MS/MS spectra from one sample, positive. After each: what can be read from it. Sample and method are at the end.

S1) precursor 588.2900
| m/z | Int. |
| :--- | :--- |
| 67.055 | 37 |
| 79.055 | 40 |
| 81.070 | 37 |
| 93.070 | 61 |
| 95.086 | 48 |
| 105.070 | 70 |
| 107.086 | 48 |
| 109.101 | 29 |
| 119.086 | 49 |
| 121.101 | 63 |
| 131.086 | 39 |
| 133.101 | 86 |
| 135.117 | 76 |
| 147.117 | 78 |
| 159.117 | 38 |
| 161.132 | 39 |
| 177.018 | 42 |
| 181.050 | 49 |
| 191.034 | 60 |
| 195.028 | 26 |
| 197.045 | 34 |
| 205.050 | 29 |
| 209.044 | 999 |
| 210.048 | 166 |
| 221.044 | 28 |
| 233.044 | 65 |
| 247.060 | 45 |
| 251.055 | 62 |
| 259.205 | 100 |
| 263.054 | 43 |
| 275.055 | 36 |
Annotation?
Ion formula probably C32H43O10+. The selected precursor is its M+1 isotope peak. Retention 309 s.

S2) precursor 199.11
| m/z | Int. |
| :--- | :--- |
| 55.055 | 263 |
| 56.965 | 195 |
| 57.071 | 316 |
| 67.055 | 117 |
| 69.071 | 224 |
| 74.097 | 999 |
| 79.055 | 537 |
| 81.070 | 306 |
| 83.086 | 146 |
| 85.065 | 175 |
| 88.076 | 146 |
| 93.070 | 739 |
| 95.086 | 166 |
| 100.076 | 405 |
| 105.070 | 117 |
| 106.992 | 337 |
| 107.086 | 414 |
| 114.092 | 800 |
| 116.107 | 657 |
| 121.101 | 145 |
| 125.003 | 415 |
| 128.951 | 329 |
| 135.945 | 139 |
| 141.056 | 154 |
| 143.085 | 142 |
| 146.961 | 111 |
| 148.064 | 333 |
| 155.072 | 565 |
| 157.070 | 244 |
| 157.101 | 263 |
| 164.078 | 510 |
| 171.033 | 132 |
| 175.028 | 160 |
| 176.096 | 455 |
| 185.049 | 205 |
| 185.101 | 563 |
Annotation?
Small ions: 157.101 C12H13+, 143.085 C11H11+, 107.086 C8H11+, 105.070 C8H9+, 95.086 C7H11+, 93.070 C7H9+, 88.076 C4H10NO+, 85.065 C5H9O+, 83.086 C6H11+, 81.070 C6H9+, 79.055 C6H7+, 74.097 C4H12N+. No formula scored well. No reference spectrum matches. Retention 322 s.

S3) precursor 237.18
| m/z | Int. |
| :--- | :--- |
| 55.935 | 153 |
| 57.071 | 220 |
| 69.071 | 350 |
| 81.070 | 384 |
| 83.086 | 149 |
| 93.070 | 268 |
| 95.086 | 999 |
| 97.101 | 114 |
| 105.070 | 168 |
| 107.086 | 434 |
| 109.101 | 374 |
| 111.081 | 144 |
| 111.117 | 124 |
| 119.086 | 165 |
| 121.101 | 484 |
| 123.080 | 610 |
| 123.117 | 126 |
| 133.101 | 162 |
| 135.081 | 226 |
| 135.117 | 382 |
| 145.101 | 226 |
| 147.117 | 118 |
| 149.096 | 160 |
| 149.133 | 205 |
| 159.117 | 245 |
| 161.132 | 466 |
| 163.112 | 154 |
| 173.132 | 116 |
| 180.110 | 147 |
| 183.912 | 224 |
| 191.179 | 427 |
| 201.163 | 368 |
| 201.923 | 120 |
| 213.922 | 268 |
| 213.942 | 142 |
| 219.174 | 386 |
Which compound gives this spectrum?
No formula scored well. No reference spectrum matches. Retention 337 s.

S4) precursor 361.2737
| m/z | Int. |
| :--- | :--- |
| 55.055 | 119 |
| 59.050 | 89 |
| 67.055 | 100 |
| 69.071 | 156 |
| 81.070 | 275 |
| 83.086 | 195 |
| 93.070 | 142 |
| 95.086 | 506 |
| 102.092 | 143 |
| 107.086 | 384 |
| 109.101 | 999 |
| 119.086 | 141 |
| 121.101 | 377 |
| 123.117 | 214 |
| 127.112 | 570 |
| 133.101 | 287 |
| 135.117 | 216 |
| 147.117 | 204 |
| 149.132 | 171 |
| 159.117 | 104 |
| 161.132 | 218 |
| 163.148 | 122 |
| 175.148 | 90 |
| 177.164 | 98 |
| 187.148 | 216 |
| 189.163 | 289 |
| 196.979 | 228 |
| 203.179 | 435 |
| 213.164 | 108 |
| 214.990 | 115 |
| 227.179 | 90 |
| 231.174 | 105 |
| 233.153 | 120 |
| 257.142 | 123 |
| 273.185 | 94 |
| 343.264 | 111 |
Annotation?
Small ions: 163.148 C12H19+, 161.132 C12H17+, 159.117 C12H15+, 147.117 C11H15+, 127.112 C8H15O+, 123.117 C9H15+, 119.086 C9H11+, 109.101 C8H13+, 107.086 C8H11+, 102.092 C5H12NO+, 95.086 C7H11+, 93.070 C7H9+, 83.086 C6H11+, 81.070 C6H9+, 67.055 C5H7+. No formula scored well. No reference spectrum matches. Retention 338 s.

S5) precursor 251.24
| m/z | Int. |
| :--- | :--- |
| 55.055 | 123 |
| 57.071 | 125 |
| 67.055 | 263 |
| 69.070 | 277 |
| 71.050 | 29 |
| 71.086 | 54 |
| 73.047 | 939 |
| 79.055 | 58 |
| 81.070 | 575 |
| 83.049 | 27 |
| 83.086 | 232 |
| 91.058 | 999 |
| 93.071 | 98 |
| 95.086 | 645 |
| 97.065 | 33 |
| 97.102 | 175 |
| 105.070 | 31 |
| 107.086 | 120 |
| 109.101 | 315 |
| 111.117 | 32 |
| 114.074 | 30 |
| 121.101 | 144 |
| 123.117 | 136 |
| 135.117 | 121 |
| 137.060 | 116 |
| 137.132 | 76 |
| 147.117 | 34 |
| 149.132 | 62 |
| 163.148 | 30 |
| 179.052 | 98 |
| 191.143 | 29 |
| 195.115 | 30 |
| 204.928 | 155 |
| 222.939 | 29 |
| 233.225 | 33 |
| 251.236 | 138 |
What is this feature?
No formula scored well. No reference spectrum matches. Retention 339 s.

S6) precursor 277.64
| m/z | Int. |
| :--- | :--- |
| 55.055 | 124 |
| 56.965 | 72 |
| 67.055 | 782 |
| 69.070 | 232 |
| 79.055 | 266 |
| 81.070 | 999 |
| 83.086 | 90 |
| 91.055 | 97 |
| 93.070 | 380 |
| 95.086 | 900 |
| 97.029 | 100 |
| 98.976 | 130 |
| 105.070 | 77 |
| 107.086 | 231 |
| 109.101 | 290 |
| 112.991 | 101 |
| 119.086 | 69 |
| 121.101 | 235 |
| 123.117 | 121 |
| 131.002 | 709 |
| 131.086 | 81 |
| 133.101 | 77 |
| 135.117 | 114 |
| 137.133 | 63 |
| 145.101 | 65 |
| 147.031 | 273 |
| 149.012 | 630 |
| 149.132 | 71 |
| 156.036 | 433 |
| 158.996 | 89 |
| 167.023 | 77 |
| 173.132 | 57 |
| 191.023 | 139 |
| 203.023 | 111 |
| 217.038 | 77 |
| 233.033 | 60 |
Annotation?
No formula scored well. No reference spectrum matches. Retention 344 s.

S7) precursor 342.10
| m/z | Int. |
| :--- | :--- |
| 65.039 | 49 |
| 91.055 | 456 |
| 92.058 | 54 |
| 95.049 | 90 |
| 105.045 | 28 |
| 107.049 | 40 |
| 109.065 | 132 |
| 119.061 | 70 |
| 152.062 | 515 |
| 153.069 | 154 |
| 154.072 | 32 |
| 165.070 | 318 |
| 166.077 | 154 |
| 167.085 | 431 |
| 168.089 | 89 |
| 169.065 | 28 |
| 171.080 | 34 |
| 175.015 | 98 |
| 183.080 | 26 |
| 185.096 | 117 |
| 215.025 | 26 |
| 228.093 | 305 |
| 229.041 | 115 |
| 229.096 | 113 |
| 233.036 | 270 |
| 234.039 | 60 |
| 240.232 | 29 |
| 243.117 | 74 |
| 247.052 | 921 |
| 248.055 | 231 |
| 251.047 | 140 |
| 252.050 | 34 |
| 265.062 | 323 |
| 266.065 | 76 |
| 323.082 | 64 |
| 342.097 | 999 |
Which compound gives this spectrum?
Small ions: 119.061 C7H7N2+, 109.065 C7H9O+, 95.049 C6H7O+, 91.055 C7H7+, 65.039 C5H5+. Commonly read as 91.055 (benzyl or tropylium), though other structures fit. No formula scored well. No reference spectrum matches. Retention 351 s.

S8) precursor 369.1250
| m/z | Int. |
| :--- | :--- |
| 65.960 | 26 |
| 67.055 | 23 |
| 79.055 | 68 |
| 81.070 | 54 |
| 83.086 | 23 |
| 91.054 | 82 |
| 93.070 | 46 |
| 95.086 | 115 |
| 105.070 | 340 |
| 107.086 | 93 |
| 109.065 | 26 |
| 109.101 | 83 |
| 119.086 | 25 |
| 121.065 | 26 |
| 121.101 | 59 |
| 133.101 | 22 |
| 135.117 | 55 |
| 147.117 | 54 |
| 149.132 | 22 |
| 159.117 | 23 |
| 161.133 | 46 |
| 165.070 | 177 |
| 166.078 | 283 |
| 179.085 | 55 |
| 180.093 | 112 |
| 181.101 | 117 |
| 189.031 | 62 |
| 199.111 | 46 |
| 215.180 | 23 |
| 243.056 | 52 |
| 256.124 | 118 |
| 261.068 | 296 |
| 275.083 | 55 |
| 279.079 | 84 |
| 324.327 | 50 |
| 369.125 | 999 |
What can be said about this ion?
Small ions: 161.133 C12H17+, 159.117 C12H15+, 149.132 C11H17+, 147.117 C11H15+, 121.065 C8H9O+, 119.086 C9H11+, 109.101 C8H13+, 109.065 C7H9O+, 107.086 C8H11+, 105.070 C8H9+, 95.086 C7H11+, 93.070 C7H9+, 91.054 C7H7+, 83.086 C6H11+, 81.070 C6H9+, 79.055 C6H7+, 67.055 C5H7+. Commonly read as 91.054 (benzyl or tropylium), though other structures fit. No formula scored well. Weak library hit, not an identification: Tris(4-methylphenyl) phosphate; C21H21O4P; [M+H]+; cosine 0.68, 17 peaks. Retention 391 s.

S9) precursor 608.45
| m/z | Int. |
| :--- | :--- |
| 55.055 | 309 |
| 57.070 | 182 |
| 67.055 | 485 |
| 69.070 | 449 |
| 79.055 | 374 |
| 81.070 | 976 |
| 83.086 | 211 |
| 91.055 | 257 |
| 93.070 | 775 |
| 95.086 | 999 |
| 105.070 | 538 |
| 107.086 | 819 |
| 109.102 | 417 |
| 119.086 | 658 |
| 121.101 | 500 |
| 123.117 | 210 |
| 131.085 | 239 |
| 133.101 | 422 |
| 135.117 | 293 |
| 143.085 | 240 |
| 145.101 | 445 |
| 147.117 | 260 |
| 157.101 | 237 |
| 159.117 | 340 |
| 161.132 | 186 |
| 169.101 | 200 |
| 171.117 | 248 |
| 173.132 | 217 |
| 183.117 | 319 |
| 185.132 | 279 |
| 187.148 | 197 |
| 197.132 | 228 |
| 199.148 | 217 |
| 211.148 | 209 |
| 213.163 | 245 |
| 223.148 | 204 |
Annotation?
Small ions: 173.132 C13H17+, 171.117 C13H15+, 161.132 C12H17+, 159.117 C12H15+, 157.101 C12H13+, 147.117 C11H15+, 145.101 C11H13+, 143.085 C11H11+, 131.085 C10H11+, 123.117 C9H15+, 119.086 C9H11+, 109.102 C8H13+, 107.086 C8H11+, 105.070 C8H9+, 95.086 C7H11+, 93.070 C7H9+, 91.055 C7H7+, 83.086 C6H11+, 81.070 C6H9+, 79.055 C6H7+, 57.070 C4H9+. Commonly read as 91.055 (benzyl or tropylium), though other structures fit. No formula scored well. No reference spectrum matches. Retention 403 s.

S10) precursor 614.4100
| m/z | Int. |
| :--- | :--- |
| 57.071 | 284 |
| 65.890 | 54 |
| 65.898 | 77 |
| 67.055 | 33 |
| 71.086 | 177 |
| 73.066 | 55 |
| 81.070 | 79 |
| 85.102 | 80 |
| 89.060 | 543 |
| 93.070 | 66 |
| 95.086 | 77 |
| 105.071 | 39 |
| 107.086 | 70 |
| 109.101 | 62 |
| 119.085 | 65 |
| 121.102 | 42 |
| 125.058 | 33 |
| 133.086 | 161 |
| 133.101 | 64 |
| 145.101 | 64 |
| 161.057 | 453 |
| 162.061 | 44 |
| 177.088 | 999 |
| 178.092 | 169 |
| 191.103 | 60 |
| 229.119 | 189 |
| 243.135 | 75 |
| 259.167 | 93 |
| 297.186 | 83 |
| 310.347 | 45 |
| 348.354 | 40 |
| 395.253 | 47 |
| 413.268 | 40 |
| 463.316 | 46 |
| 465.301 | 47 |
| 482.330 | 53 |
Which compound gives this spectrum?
Small ions: 145.101 C11H13+, 119.085 C9H11+, 109.101 C8H13+, 107.086 C8H11+, 95.086 C7H11+, 93.070 C7H9+, 89.060 C4H9O2+, 85.102 C6H13+, 81.070 C6H9+, 71.086 C5H11+. Commonly read as 89.060 (polyethylene glycol unit), though other structures fit. No formula scored well. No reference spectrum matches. Retention 403 s.

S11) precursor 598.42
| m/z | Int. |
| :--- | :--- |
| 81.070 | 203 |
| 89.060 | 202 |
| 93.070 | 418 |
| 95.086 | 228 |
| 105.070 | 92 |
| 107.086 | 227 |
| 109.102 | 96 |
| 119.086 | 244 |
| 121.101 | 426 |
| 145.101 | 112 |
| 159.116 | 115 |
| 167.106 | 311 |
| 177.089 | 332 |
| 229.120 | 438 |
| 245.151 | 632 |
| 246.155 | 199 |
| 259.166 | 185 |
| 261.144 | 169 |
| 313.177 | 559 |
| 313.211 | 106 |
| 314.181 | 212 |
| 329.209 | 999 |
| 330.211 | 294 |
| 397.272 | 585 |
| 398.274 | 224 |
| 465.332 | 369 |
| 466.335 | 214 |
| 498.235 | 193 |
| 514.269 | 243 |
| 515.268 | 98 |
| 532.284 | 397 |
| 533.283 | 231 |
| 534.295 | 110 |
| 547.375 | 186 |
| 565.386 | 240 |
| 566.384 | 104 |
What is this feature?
Small ions: 145.101 C11H13+, 119.086 C9H11+, 109.102 C8H13+, 107.086 C8H11+, 105.070 C8H9+, 95.086 C7H11+, 93.070 C7H9+, 89.060 C4H9O2+, 81.070 C6H9+. Commonly read as 89.060 (polyethylene glycol unit), though other structures fit. No formula scored well. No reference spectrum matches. Retention 409 s.

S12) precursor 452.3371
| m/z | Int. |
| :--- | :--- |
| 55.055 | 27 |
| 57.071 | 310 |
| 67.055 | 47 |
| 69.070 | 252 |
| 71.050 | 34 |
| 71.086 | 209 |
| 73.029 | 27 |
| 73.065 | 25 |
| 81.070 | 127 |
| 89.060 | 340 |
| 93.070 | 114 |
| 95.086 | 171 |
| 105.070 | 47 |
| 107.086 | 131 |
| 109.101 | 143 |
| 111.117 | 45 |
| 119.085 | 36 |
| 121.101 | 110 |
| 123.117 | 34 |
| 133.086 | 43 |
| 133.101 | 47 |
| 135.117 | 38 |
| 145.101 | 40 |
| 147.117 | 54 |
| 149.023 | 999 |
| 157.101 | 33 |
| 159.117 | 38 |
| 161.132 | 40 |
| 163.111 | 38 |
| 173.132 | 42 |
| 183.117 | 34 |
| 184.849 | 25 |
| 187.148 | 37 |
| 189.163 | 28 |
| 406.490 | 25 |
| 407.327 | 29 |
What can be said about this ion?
Small ions: 147.117 C11H15+, 109.101 C8H13+, 107.086 C8H11+, 95.086 C7H11+, 93.070 C7H9+, 89.060 C4H9O2+, 81.070 C6H9+, 71.086 C5H11+, 69.070 C5H9+. Commonly read as 89.060 (polyethylene glycol unit), though other structures fit. No formula scored well. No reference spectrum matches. Retention 413 s.

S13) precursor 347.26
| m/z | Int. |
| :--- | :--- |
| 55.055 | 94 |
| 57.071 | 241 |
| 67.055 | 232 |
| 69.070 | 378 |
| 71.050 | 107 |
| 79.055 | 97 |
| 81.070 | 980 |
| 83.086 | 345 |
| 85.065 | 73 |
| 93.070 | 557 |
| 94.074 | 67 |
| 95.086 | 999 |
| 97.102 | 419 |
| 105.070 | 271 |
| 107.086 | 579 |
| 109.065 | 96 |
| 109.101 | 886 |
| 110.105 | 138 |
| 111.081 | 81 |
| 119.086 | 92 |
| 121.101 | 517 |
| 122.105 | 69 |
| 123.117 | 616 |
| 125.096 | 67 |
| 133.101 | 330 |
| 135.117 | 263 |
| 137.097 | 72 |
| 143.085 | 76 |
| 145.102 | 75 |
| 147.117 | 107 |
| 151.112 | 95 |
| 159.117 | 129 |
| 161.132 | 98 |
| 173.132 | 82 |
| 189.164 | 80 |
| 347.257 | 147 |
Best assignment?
Small ions: 159.117 C12H15+, 151.112 C10H15O+, 147.117 C11H15+, 145.102 C11H13+, 143.085 C11H11+, 123.117 C9H15+, 119.086 C9H11+, 111.081 C7H11O+, 109.101 C8H13+, 109.065 C7H9O+, 107.086 C8H11+, 105.070 C8H9+, 97.102 C7H13+, 95.086 C7H11+, 93.070 C7H9+, 85.065 C5H9O+, 83.086 C6H11+, 81.070 C6H9+, 79.055 C6H7+, 69.070 C5H9+. No formula scored well. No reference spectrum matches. Retention 417 s.

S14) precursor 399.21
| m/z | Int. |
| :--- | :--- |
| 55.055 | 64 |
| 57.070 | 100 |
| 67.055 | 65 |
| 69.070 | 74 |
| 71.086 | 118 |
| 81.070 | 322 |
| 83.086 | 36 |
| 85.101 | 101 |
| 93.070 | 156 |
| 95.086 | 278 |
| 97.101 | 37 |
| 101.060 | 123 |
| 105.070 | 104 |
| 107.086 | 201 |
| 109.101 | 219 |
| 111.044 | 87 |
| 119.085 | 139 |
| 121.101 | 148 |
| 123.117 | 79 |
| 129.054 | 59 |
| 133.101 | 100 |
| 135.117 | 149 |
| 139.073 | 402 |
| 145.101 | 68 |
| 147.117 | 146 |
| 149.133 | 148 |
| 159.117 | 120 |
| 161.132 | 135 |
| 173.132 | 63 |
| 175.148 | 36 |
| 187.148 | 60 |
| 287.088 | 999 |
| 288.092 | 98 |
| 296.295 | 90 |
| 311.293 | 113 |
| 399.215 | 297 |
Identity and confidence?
Small ions: 149.133 C11H17+, 147.117 C11H15+, 145.101 C11H13+, 129.054 C6H9O3+, 123.117 C9H15+, 119.085 C9H11+, 111.044 C6H7O2+, 109.101 C8H13+, 107.086 C8H11+, 105.070 C8H9+, 101.060 C5H9O2+, 95.086 C7H11+, 93.070 C7H9+, 85.101 C6H13+, 81.070 C6H9+, 71.086 C5H11+, 69.070 C5H9+, 67.055 C5H7+, 57.070 C4H9+, 55.055 C4H7+. No formula scored well. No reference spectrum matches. Retention 421 s.

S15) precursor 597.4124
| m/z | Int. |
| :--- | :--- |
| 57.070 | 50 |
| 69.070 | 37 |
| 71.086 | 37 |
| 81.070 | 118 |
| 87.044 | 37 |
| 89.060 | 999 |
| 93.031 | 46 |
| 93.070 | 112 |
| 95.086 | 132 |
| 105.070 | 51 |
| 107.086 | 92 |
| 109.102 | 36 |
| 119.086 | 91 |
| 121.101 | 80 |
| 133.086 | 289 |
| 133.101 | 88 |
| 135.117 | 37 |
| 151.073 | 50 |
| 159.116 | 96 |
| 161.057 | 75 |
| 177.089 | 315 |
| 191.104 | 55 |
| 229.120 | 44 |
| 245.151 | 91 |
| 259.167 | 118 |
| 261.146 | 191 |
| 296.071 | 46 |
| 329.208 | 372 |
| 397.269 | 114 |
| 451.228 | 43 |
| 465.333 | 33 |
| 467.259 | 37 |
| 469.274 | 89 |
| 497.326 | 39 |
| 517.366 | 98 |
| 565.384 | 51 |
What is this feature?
Small ions: 119.086 C9H11+, 107.086 C8H11+, 105.070 C8H9+, 95.086 C7H11+, 93.070 C7H9+, 89.060 C4H9O2+, 81.070 C6H9+, 57.070 C4H9+. Commonly read as 89.060 (polyethylene glycol unit), though other structures fit. No formula scored well. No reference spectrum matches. Retention 422 s.

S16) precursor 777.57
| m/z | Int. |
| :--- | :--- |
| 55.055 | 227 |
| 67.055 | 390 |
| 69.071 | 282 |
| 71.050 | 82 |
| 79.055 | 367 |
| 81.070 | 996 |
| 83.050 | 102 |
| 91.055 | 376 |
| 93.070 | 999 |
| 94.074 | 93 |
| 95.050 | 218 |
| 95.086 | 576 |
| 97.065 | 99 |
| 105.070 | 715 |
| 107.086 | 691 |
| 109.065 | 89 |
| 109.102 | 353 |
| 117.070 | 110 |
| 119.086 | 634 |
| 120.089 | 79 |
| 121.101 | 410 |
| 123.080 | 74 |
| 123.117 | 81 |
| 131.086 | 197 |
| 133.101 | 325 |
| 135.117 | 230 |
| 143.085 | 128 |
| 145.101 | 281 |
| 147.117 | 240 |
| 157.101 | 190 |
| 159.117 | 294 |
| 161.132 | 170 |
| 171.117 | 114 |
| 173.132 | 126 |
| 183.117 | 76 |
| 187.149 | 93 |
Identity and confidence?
Small ions: 171.117 C13H15+, 161.132 C12H17+, 159.117 C12H15+, 157.101 C12H13+, 147.117 C11H15+, 145.101 C11H13+, 131.086 C10H11+, 123.117 C9H15+, 123.080 C8H11O+, 119.086 C9H11+, 117.070 C9H9+, 109.102 C8H13+, 109.065 C7H9O+, 107.086 C8H11+, 105.070 C8H9+, 97.065 C6H9O+, 95.086 C7H11+, 95.050 C6H7O+, 93.070 C7H9+, 91.055 C7H7+, 83.050 C5H7O+, 81.070 C6H9+, 79.055 C6H7+, 71.050 C4H7O+. Commonly read as 91.055 (benzyl or tropylium), though other structures fit. No formula scored well. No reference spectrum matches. Retention 429 s.

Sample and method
Organism: Euphorbiaceae
MS platform: Q-Exactive Plus
Study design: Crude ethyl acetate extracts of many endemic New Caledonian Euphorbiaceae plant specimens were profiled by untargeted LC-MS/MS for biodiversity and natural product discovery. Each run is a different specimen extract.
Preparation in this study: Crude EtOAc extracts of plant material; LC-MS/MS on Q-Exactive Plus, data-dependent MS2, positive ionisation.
Sample metadata: setting: New Caledonia; method: Q-Exactive Plus, ddMS2, positive mode; extract: ethyl acetate; material: plant crude extract
Title: New Caledonian Euphorbiaceae part2
Accession: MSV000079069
